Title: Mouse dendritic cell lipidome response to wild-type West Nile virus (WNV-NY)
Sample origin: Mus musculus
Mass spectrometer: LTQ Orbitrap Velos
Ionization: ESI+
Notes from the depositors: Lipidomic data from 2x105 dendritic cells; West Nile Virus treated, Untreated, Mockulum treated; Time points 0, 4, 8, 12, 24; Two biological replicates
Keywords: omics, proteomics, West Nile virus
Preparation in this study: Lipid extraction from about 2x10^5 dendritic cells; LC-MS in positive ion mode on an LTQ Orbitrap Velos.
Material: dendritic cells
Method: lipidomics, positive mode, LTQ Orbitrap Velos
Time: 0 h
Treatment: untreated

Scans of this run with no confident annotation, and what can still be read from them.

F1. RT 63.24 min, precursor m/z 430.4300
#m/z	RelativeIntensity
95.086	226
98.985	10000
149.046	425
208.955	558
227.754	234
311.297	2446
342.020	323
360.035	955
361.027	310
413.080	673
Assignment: Tentative composition C26H56NO3+. Another ion of the same compound would help confirm this. Some main peaks are unassigned, so the spectrum may be mixed.

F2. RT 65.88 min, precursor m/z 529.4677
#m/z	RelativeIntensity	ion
107.050	1414	C7H7O+
149.061	1703	C9H9O2+
161.098	1478	C11H13O+
201.129	1373	C14H17O+
219.176	9087	C15H23O+
233.192	1505	C16H25O+
235.172	10000	C15H23O2+
259.172	2578	C17H23O2+
487.456	6372	C33H59O2+ (C2H2O lost)
529.466	6201	C35H61O3+ (precursor)
Assignment: Tentative composition C35H61O3+. Confidence 0.66.
Ranked candidates for C35H60O3 [M+H]+: CCCCCCCCCCCCCCCCCCOC(=O)C=Cc1cc(C(C)(C)C)c(O)c(C(C)(C)C)c1 (0.12); none of these (0.88)

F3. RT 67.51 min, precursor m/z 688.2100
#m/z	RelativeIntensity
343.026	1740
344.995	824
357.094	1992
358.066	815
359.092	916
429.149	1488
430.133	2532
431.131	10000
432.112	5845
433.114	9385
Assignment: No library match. Ranked ion formulas (unconfirmed): C36H34NO13+ 0.12; C29H38NO18+ 0.10.

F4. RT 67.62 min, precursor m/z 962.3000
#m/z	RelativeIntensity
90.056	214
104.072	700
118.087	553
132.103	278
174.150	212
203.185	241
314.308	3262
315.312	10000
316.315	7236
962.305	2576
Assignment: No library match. No formula scored well. Fragments with one fitting formula: 118.087 C5H12NO2+, 104.072 C4H10NO2+.

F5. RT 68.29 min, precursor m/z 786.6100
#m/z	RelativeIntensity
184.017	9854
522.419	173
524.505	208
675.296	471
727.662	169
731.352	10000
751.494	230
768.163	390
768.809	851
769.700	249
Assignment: Tentative composition C44H85NO8P+.

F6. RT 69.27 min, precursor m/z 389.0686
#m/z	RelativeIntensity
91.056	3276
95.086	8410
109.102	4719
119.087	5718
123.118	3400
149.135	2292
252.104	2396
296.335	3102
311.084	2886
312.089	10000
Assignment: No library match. Ranked ion formulas (unconfirmed): C14H17N2O9S+ 0.39. Fragments with one fitting formula: 149.135 C11H17+, 123.118 C9H15+, 119.087 C9H11+, 109.102 C8H13+, 95.086 C7H11+, 91.056 C7H7+.

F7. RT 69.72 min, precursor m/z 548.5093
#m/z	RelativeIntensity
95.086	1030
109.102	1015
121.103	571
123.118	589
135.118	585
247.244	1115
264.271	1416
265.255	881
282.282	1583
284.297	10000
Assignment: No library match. Ranked ion formulas (unconfirmed): C35H66NO3+ 0.40. Fragments with one fitting formula: 135.118 C10H15+, 121.103 C9H13+, 109.102 C8H13+, 95.086 C7H11+.

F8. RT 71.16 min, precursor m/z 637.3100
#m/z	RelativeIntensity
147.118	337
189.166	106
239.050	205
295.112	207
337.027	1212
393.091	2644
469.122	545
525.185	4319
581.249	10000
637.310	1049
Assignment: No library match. Ranked ion formulas (unconfirmed): C29H49O15+ 0.36. Losses from the precursor: C4H8 to 581.249.

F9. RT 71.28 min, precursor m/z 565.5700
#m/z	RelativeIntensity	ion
95.087	229
97.102	210
109.102	186
111.118	185
281.298	2074	C18H37N2+
282.282	10000	C18H36NO+
299.309	2883	C18H39N2O+
309.329	2037	C20H41N2+
310.313	9897	C20H40NO+
327.340	2739	C20H43N2O+
Assignment: Likely N-[2-(hexadecanoylamino)ethyl]octadecanamide, CCCCCCCCCCCCCCCCCC(=O)NCCNC(=O)CCCCCCCCCCCCCCC or a close isomer (C36H72N2O2, [M+H]+). Class: Fatty Acyls. Confidence 0.73.
Ranked candidates for C36H72N2O2 [M+H]+: N-[2-(hexadecanoylamino)ethyl]octadecanamide, CCCCCCCCCCCCCCCCCC(=O)NCCNC(=O)CCCCCCCCCCCCCCC (0.73); none of these (0.27)

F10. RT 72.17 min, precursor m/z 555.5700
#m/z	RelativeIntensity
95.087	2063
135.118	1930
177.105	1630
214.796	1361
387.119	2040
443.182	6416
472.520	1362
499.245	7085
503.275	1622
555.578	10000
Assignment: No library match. No formula scored well. Fragments with one fitting formula: 135.118 C10H15+, 95.087 C7H11+.

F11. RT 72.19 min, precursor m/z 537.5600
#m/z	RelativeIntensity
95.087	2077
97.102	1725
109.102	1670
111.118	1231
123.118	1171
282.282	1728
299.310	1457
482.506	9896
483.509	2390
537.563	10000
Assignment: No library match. No formula scored well. Fragments with one fitting formula: 123.118 C9H15+, 111.118 C8H15+, 109.102 C8H13+, 97.102 C7H13+, 95.087 C7H11+.

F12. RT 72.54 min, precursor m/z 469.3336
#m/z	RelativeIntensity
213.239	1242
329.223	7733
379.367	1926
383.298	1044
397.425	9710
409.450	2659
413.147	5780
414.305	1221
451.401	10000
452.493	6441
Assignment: Tentative composition C28H46NaO4+. Another ion of the same compound would help confirm this.

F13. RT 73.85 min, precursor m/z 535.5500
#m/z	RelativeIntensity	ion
95.087	2529	C7H11+
97.102	3218	C7H13+
109.102	2479	C8H13+
135.118	2698	C10H15+
149.134	2629	C11H17+
153.129	2617	C10H17O+
219.213	4675	C16H27+
237.224	4043	C16H29O+
481.503	3020	C32H65O2+ (C4H6 lost)
535.550	10000	C36H71O2+ (precursor)
Assignment: Tentative composition C36H71O2+. Confidence 0.63.
Ranked candidates for C36H70O2 [M+H]+: icosyl (Z)-hexadec-9-enoate, CCCCCCC=CCCCCCCCC(=O)OCCCCCCCCCCCCCCCCCCCC (0.25); Oleyl stearate, CCCCCCCCC=CCCCCCCCCOC(=O)CCCCCCCCCCCCCCCCC (0.04); 17-methylnonadecyl (Z)-hexadec-9-enoate, CCCCCCC=CCCCCCCCC(=O)OCCCCCCCCCCCCCCCCC(C)CC (0.03); none of these (0.68)

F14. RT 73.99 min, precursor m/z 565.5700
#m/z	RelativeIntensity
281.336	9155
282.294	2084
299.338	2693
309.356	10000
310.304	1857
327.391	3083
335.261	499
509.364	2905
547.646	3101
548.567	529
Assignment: Composition C36H73N2O2+; not identified further. This scan alone may not settle the call. Some main peaks are unassigned, so the spectrum may be mixed.

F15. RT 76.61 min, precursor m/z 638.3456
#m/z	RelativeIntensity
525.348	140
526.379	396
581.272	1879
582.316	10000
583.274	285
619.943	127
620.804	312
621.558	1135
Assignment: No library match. Ranked ion formulas (unconfirmed): C30H56NO9S2+ 0.08.
